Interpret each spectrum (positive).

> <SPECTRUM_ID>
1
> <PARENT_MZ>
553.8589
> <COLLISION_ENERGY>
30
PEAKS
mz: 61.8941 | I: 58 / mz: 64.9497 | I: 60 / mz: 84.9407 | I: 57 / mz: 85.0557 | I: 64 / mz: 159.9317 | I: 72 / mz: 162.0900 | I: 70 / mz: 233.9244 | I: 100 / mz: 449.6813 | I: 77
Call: Reads as inorganic or metal-containing ion. (p = 0.65). Observed at 21.5 min.

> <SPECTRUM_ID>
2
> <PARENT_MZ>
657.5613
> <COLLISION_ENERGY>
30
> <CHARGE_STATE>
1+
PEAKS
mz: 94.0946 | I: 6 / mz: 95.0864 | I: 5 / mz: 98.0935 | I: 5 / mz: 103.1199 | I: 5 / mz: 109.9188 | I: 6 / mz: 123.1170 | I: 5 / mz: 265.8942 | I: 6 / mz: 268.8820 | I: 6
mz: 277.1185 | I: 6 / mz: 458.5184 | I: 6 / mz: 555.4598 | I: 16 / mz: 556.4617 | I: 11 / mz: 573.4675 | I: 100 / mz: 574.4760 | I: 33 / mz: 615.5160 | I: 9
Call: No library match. Formula candidates: C46H73O2+, score 0.40. Observed at 21.5 min.

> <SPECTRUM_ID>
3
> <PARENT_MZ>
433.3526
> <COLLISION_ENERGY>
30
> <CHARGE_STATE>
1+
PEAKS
mz: 55.0550 | I: 5 | assignment: C4H7+ / mz: 57.0344 | I: 39 | assignment: C3H5O+ / mz: 57.0708 | I: 39 | assignment: C4H9+ / mz: 67.0551 | I: 5 | assignment: C5H7+ / mz: 69.0706 | I: 13 | assignment: C5H9+ / mz: 71.0863 | I: 44 | assignment: C5H11+ / mz: 75.0449 | I: 61 | assignment: C3H7O2+ / mz: 81.0707 | I: 15 | assignment: C6H9+
mz: 83.0863 | I: 18 | assignment: C6H11+ / mz: 85.1020 | I: 33 | assignment: C6H13+ / mz: 95.0862 | I: 40 | assignment: C7H11+ / mz: 97.1021 | I: 22 | assignment: C7H13+ / mz: 99.0450 | I: 5 | assignment: C5H7O2+ / mz: 101.0605 | I: 4 | assignment: C5H9O2+ / mz: 109.1019 | I: 29 | assignment: C8H13+ / mz: 111.0809 | I: 4 | assignment: C7H11O+
mz: 111.1176 | I: 11 | assignment: C8H15+ / mz: 123.0806 | I: 5 | assignment: C8H11O+ / mz: 123.1173 | I: 14 | assignment: C9H15+ / mz: 131.0704 | I: 14 | assignment: C6H11O3+ / mz: 137.1327 | I: 7 | assignment: C10H17+ / mz: 267.2686 | I: 8 | assignment: C18H35O+ / mz: 285.2774 | I: 5 / mz: 329.1788 | I: 8
mz: 341.3051 | I: 100 | assignment: C21H41O3+ loss of C3H8O3 / mz: 342.3087 | I: 23
Call: Tentatively 3-(2,3-Dihydroxypropoxy)-2-hydroxypropyl stearate, CCCCCCCCCCCCCCCCCC(=O)OCC(O)COCC(O)CO or a related isomer (C24H48O6, [M+H]+). Class: Glycerolipids. (p = 0.58). Observed at 21.6 min.
Candidates for C24H48O6 [M+H]+, with the chance of each: 3-(2,3-Dihydroxypropoxy)-2-hydroxypropyl stearate, CCCCCCCCCCCCCCCCCC(=O)OCC(O)COCC(O)CO (58%); [2-(2,3-dihydroxypropoxy)-3-hydroxypropyl] octadecanoate, CCCCCCCCCCCCCCCCCC(=O)OCC(CO)OCC(O)CO (7%); CCCCCCCCCCCCCCCCCC(=O)OC(CO)COCC(O)CO (6%); CC(C)CCCCCCCCCCCCCCC(=O)OCC(O)COCC(O)CO (3%); none of these (26%)

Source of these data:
Species named by the depositors: Reticulitermes speratus
Mass spectrometer: Q Exactive
Sample: tissue: King food; isolate: KF_MT552; organism: Reticulitermes speratus
Repository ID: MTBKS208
